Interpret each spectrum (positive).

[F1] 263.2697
> pk 104.9924 8
> pk 132.1386 100 <C7H18NO+>
> pk 146.1545 2
> pk 245.1538 3
Tentative composition C14H35N2O2+. Retention 20.2 min.

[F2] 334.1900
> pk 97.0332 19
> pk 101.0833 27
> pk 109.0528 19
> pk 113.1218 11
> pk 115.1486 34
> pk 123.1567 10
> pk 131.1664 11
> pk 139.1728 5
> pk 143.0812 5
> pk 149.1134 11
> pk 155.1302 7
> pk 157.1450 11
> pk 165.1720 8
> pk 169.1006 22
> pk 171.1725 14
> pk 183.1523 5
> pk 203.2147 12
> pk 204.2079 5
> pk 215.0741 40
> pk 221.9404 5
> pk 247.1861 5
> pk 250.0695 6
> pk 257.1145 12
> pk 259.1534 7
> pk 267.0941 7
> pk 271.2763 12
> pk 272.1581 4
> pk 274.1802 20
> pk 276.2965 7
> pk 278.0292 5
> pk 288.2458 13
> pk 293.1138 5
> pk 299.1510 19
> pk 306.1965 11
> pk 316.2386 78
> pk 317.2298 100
By mass alone: 157.1450 C7H17N4+, 115.1486 C8H19+. Retention 21.5 min.

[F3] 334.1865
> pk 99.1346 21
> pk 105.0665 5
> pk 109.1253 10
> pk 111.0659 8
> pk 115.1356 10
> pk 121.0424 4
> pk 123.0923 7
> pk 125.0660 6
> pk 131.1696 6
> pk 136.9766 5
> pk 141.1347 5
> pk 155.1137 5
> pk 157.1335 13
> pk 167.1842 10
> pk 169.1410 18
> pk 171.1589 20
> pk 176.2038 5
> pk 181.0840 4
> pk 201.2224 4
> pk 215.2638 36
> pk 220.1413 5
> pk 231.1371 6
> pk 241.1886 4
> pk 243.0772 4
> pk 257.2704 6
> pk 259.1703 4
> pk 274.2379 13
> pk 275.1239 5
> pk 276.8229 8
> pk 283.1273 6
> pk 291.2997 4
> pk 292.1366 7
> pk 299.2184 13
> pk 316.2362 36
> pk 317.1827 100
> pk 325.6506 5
Tentative composition C15H28NO7+. This scan alone may not settle the call. Retention 21.7 min.

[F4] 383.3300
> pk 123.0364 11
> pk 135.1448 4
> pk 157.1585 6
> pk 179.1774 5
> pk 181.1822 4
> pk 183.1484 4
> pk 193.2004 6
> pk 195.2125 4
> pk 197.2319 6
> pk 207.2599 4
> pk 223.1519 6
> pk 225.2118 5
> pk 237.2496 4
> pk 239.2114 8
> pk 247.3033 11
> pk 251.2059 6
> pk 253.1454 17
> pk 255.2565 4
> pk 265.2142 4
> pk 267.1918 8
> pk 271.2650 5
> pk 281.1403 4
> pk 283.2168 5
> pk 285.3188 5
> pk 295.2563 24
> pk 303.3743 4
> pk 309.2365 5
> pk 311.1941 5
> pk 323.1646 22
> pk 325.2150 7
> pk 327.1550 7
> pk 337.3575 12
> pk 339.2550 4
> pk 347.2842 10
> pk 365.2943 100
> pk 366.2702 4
Tentative composition C27H43O+. This scan alone may not settle the call. Retention 20.6 min.

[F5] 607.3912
> pk 383.1417 3
> pk 439.2042 29 <C26H32O4P+>
> pk 495.2668 100 <C30H40O4P+>
> pk 551.3301 21 <C34H48O4P+>
Ion C38H56O4P+, likely [M+H]+ of C38H55O4P; structure open. Likely class: Organic phosphoric acids and derivatives. Retention 21.1 min.
Chance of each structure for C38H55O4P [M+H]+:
  CC(C)(C)c1ccc(OP(=O)(Oc2ccc(C(C)(C)C)cc2C(C)(C)C)Oc2ccc(C(C)(C)C)cc2C(C)(C)C)cc1 (in silico) 0.16
  (2-tert-butylphenyl) bis(2,4-ditert-butylphenyl) phosphate, CC(C)(C)c1ccc(OP(=O)(Oc2ccccc2C(C)(C)C)Oc2ccc(C(C)(C)C)cc2C(C)(C)C)c(C(C)(C)C)c1 0.04
  not listed 0.80

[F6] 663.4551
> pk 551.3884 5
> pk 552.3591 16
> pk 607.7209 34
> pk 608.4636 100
Ion formula C42H64O4P+; adduct and structure open. This scan alone may not settle the call. Some main peaks are unassigned, so the spectrum may be mixed. Retention 21.2 min.

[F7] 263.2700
> pk 104.9924 8
> pk 132.1386 100 <C7H18NO+>
> pk 245.1548 3
Tentative composition C14H35N2O2+. Retention 19.9 min.

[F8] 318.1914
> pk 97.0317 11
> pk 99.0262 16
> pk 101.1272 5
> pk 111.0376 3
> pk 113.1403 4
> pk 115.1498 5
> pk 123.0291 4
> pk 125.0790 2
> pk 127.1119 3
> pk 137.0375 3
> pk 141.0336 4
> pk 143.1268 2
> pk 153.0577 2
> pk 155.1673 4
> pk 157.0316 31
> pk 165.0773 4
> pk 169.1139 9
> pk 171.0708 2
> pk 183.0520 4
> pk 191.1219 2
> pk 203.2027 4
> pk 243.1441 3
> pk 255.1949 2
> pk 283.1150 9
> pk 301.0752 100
Ion formula C15H28NO6+; adduct and structure open. This scan alone may not settle the call. Some main peaks are unassigned, so the spectrum may be mixed. Retention 19.9 min.

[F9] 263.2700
> pk 104.9924 9
> pk 132.1386 100 <C7H18NO+>
> pk 146.1542 2
> pk 245.1541 2
Tentative composition C14H35N2O2+. Retention 21.3 min.

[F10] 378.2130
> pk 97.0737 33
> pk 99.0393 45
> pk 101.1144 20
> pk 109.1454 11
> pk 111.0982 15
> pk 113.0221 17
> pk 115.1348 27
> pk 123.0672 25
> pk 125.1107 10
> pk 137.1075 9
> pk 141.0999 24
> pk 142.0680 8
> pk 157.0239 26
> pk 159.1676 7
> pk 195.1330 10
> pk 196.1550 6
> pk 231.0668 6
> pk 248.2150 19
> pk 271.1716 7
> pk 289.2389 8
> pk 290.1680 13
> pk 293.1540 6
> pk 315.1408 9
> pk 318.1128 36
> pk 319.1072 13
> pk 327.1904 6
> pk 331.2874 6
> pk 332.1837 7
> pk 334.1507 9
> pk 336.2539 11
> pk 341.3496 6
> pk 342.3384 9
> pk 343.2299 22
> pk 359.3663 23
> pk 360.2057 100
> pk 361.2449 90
Tentative composition C17H32NO8+. This scan alone may not settle the call. Retention 19.9 min.

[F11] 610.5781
> pk 255.2329 16 <C16H31O2+>
> pk 283.2640 100 <C18H35O2+>
> pk 284.2675 3
> pk 311.2954 16 <C20H39O2+>
> pk 610.5789 31 <C38H76NO4+ (precursor)>
Tentative composition C38H76NO4+. Retention 21.6 min.
Chance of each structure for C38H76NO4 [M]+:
  bis(2-hexadecanoyloxyethyl)-dimethylazanium, CCCCCCCCCCCCCCCC(=O)OCC[N+](C)(C)CCOC(=O)CCCCCCCCCCCCCCC 0.30
  not listed 0.70

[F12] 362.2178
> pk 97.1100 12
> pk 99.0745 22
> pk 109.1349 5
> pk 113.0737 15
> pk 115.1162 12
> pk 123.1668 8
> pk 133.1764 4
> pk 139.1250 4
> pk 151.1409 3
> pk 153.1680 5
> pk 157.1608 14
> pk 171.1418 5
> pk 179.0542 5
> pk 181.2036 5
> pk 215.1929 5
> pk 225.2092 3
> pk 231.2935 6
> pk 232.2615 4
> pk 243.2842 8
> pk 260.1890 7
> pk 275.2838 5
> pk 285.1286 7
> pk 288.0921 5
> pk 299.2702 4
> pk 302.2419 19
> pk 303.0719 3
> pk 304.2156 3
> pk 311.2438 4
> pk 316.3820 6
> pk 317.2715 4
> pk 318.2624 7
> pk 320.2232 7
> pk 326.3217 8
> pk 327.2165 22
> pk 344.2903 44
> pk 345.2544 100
Ion formula C17H32NO7+; adduct and structure open. This scan alone may not settle the call. Some main peaks are unassigned, so the spectrum may be mixed. Retention 20.5 min.

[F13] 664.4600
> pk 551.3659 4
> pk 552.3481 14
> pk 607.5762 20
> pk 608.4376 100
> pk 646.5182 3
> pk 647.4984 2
[M+H]+ of C42H63O4P; a weak lead is Tris(2,4-di-tert-butylphenyl)phosphate, CC(C)(C)c1ccc(OP(=O)(Oc2ccc(C(C)(C)C)cc2C(C)(C)C)Oc2ccc(C(C)(C)C)cc2C(C)(C)C)c(C(C)(C)C)c1 or something close to it. The selected precursor is its M+1 isotope peak. Retention 21.8 min.

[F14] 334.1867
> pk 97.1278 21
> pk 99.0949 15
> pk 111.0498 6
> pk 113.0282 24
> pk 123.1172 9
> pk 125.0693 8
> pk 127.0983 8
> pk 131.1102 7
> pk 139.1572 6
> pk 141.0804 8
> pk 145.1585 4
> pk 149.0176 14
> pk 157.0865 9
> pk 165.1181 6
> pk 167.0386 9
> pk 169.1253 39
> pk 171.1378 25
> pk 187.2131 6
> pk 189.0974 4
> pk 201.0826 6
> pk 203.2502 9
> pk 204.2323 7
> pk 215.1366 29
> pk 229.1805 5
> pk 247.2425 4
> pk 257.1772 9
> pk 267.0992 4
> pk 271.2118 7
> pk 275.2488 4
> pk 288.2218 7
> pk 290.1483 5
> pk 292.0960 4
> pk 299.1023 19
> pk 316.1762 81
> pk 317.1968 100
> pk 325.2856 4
Losses from the precursor: H2O to 316.1762. By mass alone: 171.1378 C10H19O2+, 157.0865 C8H13O3+, 127.0983 C5H11N4+, 123.1172 C9H15+. Retention 19.9 min.

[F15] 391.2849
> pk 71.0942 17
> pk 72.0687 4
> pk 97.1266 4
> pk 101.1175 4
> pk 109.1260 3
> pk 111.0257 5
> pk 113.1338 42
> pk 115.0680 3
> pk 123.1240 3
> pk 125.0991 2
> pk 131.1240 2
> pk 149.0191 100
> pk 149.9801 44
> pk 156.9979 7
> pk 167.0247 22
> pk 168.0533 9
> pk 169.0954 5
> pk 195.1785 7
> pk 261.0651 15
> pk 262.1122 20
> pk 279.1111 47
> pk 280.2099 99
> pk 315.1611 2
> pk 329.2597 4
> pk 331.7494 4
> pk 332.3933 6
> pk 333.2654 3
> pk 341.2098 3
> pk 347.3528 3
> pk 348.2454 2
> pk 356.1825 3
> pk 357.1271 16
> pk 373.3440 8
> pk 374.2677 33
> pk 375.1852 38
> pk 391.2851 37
Tentative composition C24H39O4+. Some main peaks are unassigned, so the spectrum may be mixed. Retention 20.7 min.

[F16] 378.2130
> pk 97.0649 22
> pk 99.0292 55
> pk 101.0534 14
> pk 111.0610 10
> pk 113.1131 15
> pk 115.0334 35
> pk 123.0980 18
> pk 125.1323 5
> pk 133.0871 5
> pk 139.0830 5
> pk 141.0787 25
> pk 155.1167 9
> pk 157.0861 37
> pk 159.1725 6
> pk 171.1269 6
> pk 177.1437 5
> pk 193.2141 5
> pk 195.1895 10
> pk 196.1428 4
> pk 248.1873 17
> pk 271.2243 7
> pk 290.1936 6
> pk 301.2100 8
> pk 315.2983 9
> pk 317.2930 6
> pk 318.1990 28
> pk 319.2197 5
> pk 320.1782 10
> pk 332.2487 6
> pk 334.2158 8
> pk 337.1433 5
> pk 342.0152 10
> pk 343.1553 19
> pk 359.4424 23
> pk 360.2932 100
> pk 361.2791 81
By mass alone: 157.0861 C8H13O3+, 125.1323 C9H17+, 97.0649 C6H9O+. Retention 20.7 min.

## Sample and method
Mass spectrometer: LTQ Velos ETD
Method: LC-MS/MS lipidomics positive mode
Run type: blank
Data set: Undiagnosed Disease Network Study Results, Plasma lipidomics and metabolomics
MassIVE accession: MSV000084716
